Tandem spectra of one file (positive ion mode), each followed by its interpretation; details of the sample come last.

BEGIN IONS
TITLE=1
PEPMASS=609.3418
123.1193 7
166.1216 7
193.1168 6
205.0777 6
283.2752 6
291.1085 6 C12H19O8+
301.1210 8
331.1646 7 C21H24NaO2+
331.2245 10
335.2533 22 C19H36NaO3+
399.3647 9 C28H47O+
535.1953 10
607.3398 9
609.3403 100 precursor
END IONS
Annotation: Tentative composition C34H50NaO8+. This scan alone may not settle the call. Retention 7.1 min.

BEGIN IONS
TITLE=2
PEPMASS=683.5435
184.0759 9
201.1472 7 C11H21O3+
216.9266 6
268.2384 6
307.2117 6 C15H31O6+
344.2603 6
353.2023 8
353.2668 73
354.2428 9
354.2772 7
365.2569 100 C18H37O7+
366.2719 21
367.2729 5
474.3110 6
END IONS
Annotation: Tentative composition C38H76NaO8+. This scan alone may not settle the call. Retention 7.2 min.

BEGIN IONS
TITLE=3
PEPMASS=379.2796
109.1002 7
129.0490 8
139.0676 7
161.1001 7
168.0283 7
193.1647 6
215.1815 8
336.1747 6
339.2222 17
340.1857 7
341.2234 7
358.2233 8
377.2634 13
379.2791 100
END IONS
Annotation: Ion formula C21H40NaO4+; adduct and structure open. This ion alone may not settle the call. Retention 7.3 min.

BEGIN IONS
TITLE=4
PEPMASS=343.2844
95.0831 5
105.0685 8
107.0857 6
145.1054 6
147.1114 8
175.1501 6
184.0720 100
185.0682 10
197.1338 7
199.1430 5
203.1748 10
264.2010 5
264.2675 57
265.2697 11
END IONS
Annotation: Small ions: 107.0857 C8H11+. No formula scored well. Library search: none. Retention 7.4 min.

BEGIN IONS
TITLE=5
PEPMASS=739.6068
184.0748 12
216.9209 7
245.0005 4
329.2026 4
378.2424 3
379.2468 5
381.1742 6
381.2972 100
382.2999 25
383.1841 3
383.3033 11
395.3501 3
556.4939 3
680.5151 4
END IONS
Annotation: Tentative composition C42H84NaO8+. This scan alone may not settle the call. Retention 7.7 min.

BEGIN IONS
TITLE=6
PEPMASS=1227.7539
126.0524 6
186.0759 11 C8H12NO4+
204.0857 100 C8H14NO5+
205.0905 11
264.2663 26 C18H34N+
366.1323 6 C21H20NO5+
502.4970 11 C34H64NO+
520.5049 73
521.5115 32
522.5040 8
538.5116 6
539.5164 6
844.6285 5 C43H90NO14+
1006.6825 7 C49H100NO19+
END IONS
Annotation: [M+H]+ of C60H110N2O23; a weak lead is CCCCCCCCCCCCCC=CC(O)C(COC1OC(CO)C(OC2OC(COC3OC(CO)C(O)C(O)C3NC(C)=O)C(O)C(OC3OC(CO)C(O)C(O)C3O)C2O)C(O)C1O)NC(=O)CCCCCCCCCCCCCCC or something close to it. Retention 7.9 min.

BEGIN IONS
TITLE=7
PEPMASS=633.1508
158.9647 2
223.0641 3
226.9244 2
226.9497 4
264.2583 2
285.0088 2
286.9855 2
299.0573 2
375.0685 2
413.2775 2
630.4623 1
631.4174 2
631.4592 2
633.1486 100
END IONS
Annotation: Likely siloxane background ion. This scan alone may not settle the call. Retention 8.2 min.

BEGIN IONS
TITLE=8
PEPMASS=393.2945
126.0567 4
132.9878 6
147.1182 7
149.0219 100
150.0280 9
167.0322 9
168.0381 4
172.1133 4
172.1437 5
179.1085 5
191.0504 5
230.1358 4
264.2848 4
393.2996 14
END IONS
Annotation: Likely formula C22H42O4 ([M+Na]+, ion C22H42NaO4+). Retention 8.3 min.

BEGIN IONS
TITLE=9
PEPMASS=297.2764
95.0854 63 C7H11+
97.0625 39
107.0842 56 C8H11+
109.0992 35 C8H13+
111.0803 41 C7H11O+
111.1173 39 C8H15+
121.0988 100
135.1145 88
139.1105 27 C9H15O+
149.1303 65
163.1462 28 C12H19+
177.1659 27
247.2411 57 C18H31+
265.2502 48 C18H33O+
END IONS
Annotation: Ion formula C19H37O2+; adduct and structure open. Retention 8.4 min.

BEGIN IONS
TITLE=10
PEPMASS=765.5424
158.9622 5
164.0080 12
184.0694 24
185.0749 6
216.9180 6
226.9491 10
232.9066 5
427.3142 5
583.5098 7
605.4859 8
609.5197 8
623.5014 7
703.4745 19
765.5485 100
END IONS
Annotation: Tentative composition C43H78N2O7P+. This scan alone may not settle the call. Retention 8.5 min.

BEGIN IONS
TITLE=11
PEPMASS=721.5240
158.9695 3
184.0729 34 C5H15NO4P+
185.0769 5
200.9581 3
216.9245 2
226.9373 3
256.8198 2
264.2587 4
301.1419 4
542.4823 10
666.4394 3
666.4781 4 C38H69NO6P+
719.5439 2
721.5227 100 precursor
END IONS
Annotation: Tentatively the lipid SM 36:6;O2 (C41H73N2O6P, [M+H]+). Retention 8.5 min.

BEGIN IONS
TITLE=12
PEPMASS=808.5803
146.9814 95
184.0734 100
216.9181 22
226.9522 25
441.2773 9
603.5435 19
604.5337 10
625.4561 17 C36H66O6P+
625.5125 48
626.5093 20
627.5239 10
746.4785 10
749.5078 38 C43H74O8P+
750.5325 9
END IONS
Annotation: Probably PC 38:5, C46H82NO8P, as [M+H]+. Retention 8.6 min.

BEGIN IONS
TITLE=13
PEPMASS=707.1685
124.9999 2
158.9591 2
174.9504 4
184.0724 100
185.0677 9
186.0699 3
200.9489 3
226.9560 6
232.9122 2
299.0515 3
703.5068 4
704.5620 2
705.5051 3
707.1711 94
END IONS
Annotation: Likely siloxane background ion. This scan alone may not settle the call. Retention 8.6 min.

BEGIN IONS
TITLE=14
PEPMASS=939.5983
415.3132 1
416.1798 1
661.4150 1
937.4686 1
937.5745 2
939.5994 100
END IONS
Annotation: Tentative composition C51H88O13P+. This scan alone may not settle the call. Retention 8.7 min.

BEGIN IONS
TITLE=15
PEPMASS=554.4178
121.0659 4 C8H9O+
135.0851 4
158.9642 7
216.9193 10
226.9514 3
276.1940 19
277.1848 3
298.1743 37 C17H25NNaO2+
299.1835 6
506.4916 3
507.5040 3
551.4005 3
551.6281 6
554.4164 100 precursor
END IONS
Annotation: Likely formula C33H57NO4 ([M+Na]+, ion C33H57NNaO4+). This ion alone may not settle the call. Retention 8.7 min.

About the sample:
Source given for the study: animalia
Instrument: maXis
Preparation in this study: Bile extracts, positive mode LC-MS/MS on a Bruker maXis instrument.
Method: positive mode LC-MS/MS, maXis
Material: bile
Study: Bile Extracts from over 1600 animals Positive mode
Keywords: Bile Acids, Animals, Bile Salts
Accession: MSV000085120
